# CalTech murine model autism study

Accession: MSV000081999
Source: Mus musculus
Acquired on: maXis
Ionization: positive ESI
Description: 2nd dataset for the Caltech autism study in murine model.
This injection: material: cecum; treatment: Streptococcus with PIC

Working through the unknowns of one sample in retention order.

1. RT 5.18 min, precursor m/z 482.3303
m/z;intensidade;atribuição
75.0266;489;C3H7S+
92.0534;312;C3H10NS+
331.0821;269;
429.3022;184;C24H45O4S+ (C3H3N lost)
434.3222;230;
446.3087;608;C27H44NO2S+ (2 H2O lost)
447.3061;183;
464.3197;831;C27H46NO3S+ (H2O lost)
465.3184;186;
482.3300;999;precursor
Annotation: C27H48NO4S+; most likely C27H47NO4S as [M+H]+. No structure assigned. This scan alone may not settle the call. (p = 0.90).
Structure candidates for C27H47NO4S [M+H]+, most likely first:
- 24% CSCCNC(=O)CCC(C)C1CCC2C3C(O)C(O)C4CC(O)CCC4(C)C3CCC12C
- 10% CSCCNC(=O)CCC(C)C1CCC2C3C(O)CC4CC(O)CCC4(C)C3CC(O)C12C
- 7% CSCCNC1CCC2(C)C(C1)CC(O)C1C2CC(O)C2(C)C(C(C)CCC(=O)O)CCC12
- 59% not listed

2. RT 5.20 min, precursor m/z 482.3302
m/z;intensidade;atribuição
75.0268;404;C3H7S+
92.0529;235;C3H10NS+
331.0782;108;
428.2966;156;C27H42NOS+ (3 H2O lost)
434.3288;150;
446.3090;619;C27H44NO2S+ (2 H2O lost)
447.3112;211;
464.3197;999;C27H46NO3S+ (H2O lost)
465.3188;180;
482.3294;919;precursor
Annotation: C27H48NO4S+; most likely C27H47NO4S as [M+H]+. No structure assigned. (p = 0.89).
Structure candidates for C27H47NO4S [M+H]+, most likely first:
- 25% CSCCNC(=O)CCC(C)C1CCC2C3C(O)C(O)C4CC(O)CCC4(C)C3CCC12C
- 11% CSCCNC(=O)CCC(C)C1CCC2C3C(O)CC4CC(O)CCC4(C)C3CC(O)C12C
- 7% CSCCNC1CCC2(C)C(C1)CC(O)C1C2CC(O)C2(C)C(C(C)CCC(=O)O)CCC12
- 57% not listed

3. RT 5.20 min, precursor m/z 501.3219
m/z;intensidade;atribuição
173.1338;297;C13H17+
177.1641;372;C13H21+
203.1399;169;
205.1598;293;C14H21O+
455.3117;232;
465.2973;260;C30H41O4+ (2 H2O lost)
483.3099;999;C30H43O5+ (H2O lost)
484.3151;340;
487.3410;180;
501.3270;417;precursor
Annotation: C30H45O6+; most likely C30H44O6 as [M+H]+. No structure assigned. (p = 0.84)

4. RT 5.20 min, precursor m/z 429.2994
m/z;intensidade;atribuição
159.1166;123;C12H15+
253.1978;106;
281.2263;115;C21H29+ (C6H12O4 lost)
299.2371;153;C21H31O+ (C6H10O3 lost)
335.2410;121;
353.2462;182;C24H33O2+ (C3H8O2 lost)
371.2583;167;C24H35O3+ (C3H6O lost)
389.2693;999;C24H37O4+ (C3H4 lost)
390.2784;223;
411.2919;333;C27H39O3+ (H2O lost)
Annotation: Ion formula C27H41O4+; adduct and structure open. This scan alone may not settle the call. (p = 0.93)

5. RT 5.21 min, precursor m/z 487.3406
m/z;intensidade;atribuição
119.0862;244;C9H11+
145.1006;296;C11H13+
159.1179;263;C12H15+
185.1326;269;C14H17+
441.3389;251;C29H45O3+ (CH2O2 lost)
453.3342;345;
469.3151;287;
471.3488;235;
485.3200;266;
487.3410;999;precursor
Annotation: Ion formula C30H47O5+; adduct and structure open. (p = 0.98)

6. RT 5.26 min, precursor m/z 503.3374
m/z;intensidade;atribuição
161.1324;159;C12H17+
173.1307;124;
187.1479;128;C14H19+
235.1722;149;
421.3120;184;C29H41O2+ (CH6O4 lost)
439.3214;249;C29H43O3+ (CH2O2 + H2O lost)
467.3146;210;C30H43O4+ (2 H2O lost)
485.3261;999;C30H45O5+ (H2O lost)
486.3294;260;
487.3363;128;
Annotation: C30H47O6+; most likely C30H46O6 as [M+H]+. No structure assigned. (p = 0.87)

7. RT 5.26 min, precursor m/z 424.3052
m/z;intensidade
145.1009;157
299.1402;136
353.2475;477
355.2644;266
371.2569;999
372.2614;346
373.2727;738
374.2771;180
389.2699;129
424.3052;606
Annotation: Ion formula C24H42NO5+; adduct and structure open.

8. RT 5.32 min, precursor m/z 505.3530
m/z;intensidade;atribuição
159.1169;145;C12H15+
173.1322;170;C13H17+
175.1467;153;
411.2911;431;C27H39O3+ (C3H10O3 lost)
451.3222;184;C30H43O3+ (3 H2O lost)
467.3143;211;
469.3307;617;C30H45O4+ (2 H2O lost)
470.3388;210;
487.3422;999;C30H47O5+ (H2O lost)
488.3430;256;
Annotation: C30H49O6+; most likely C30H48O6 as [M+H]+. No structure assigned. (p = 0.87)

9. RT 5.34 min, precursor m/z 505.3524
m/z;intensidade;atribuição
159.1173;238;C12H15+
173.1317;297;C13H17+
201.1632;220;C15H21+
349.2735;803;C22H37O3+ (C8H12O3 lost)
411.2868;500;C27H39O3+ (C3H10O3 lost)
467.3149;378;
469.3334;628;C30H45O4+ (2 H2O lost)
485.3276;567;
487.3430;999;C30H47O5+ (H2O lost)
488.3470;289;
Annotation: C30H49O6+; most likely C30H48O6 as [M+H]+. No structure assigned. (p = 0.85)

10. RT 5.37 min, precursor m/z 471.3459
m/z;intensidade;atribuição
95.0861;305;C7H11+
173.1315;272;C13H17+
201.1637;263;C15H21+
207.1729;288;C14H23O+
277.1808;362;C17H25O3+ (C13H22O lost)
435.3220;454;
451.3221;422;
453.3336;844;C30H45O3+ (H2O lost)
469.3306;999;
471.3458;613;precursor
Annotation: Ion formula C30H47O4+; adduct and structure open. (p = 1.00)

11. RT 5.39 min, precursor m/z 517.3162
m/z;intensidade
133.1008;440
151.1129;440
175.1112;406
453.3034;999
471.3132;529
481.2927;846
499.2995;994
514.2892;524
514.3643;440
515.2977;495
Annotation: Mass differences fit CH2O2 to 471.3132, CH2O2 + H2O to 453.3034. Small ions: 151.1129 C10H15O+.

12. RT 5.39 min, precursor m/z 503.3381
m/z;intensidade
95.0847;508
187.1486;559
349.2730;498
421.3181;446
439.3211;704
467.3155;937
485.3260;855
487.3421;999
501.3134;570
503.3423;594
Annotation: Mass differences fit H2O to 485.3260, 2 H2O to 467.3155, CH2O2 + H2O to 439.3211.

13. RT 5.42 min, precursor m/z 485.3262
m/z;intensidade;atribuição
95.0858;228;C7H11+
109.1015;209;C8H13+
119.0856;266;C9H11+
121.1032;239;
149.1327;201;C11H17+
173.1344;204;
421.3105;204;C29H41O2+ (CH2O2 + H2O lost)
439.3194;588;C29H43O3+ (CH2O2 lost)
467.3182;498;C30H43O4+ (H2O lost)
485.3230;999;precursor
Annotation: C30H45O5+; most likely C30H44O5 as [M+H]+. No structure assigned. Class: Prenol lipids. This scan alone may not settle the call. (p = 0.91).
Structure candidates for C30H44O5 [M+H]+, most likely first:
- 9% C=C(C)C1CCC2(C(=O)O)CCC3(C(=O)O)C(CCC4C5(C)CCC(=O)C(C)(C)C5CCC43C)C12
- 3% CC1(C(=O)O)CC(O)C2(C)CCC3(C)C(=CC(=O)C4C5(C)CCC(=O)C(C)(C)C5CCC43C)C2C1
- 3% Propapyriogenin A2, CC1(C)CC2C3=CC(O)C4C5(C)CCC(=O)C(C)(C)C5CCC4(C)C3(C)CCC2(C(=O)O)CC1=O
- 85% not listed

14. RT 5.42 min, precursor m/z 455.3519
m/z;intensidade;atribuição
119.0850;169;C9H11+
133.0999;307;
159.1179;188;C12H15+
187.1498;195;C14H19+
189.1623;244;C14H21+
231.1756;228;C16H23O+
397.3082;388;C27H41O2+ (C3H6O lost)
419.3312;230;C30H43O+ (2 H2O lost)
437.3414;578;C30H45O2+ (H2O lost)
455.3512;999;precursor
Annotation: C30H47O3+; most likely C30H46O3 as [M+H]+. No structure assigned. (p = 0.72)

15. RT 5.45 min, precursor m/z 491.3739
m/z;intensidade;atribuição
133.1019;158;C10H13+
173.1309;203;
175.1489;152;C13H19+
231.1742;152;C16H23O+
379.2987;175;C27H39O+ (C3H12O4 lost)
397.3079;265;C27H41O2+ (C3H10O3 lost)
437.3412;320;C30H45O2+ (3 H2O lost)
455.3528;667;C30H47O3+ (2 H2O lost)
473.3628;999;C30H49O4+ (H2O lost)
474.3655;345;
Annotation: C30H51O5+; most likely C30H50O5 as [M+H]+. No structure assigned. (p = 0.89)
